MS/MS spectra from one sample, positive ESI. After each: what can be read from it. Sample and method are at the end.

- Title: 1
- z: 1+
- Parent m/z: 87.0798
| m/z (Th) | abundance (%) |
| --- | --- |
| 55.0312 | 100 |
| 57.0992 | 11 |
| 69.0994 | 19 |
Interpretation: Tentative composition C5H11O+. A better scan would help confirm this. Some main peaks are unassigned, so the spectrum may be mixed. Observed at 810 s.

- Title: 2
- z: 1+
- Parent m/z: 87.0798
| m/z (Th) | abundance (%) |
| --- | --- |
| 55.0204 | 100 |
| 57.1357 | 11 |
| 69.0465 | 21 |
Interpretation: Tentative composition C5H11O+. A better scan would help confirm this. Some main peaks are unassigned, so the spectrum may be mixed. Observed at 811 s.

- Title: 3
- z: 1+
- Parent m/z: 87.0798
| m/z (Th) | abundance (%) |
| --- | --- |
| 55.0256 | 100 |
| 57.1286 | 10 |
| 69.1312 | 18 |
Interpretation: The ion is C5H11O+. A better scan would help confirm this. Some main peaks are unassigned, so the spectrum may be mixed. Observed at 812 s.

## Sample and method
Organism or sample type: Homo sapiens
Mass spectrometer: LTQ Orbitrap Velos (Thermo Scientific)
Study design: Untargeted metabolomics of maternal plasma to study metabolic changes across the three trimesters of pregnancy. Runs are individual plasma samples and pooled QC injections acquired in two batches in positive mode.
Material: maternal plasma
Study: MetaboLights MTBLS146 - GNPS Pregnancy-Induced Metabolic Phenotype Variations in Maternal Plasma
Tags: Homo sapiens
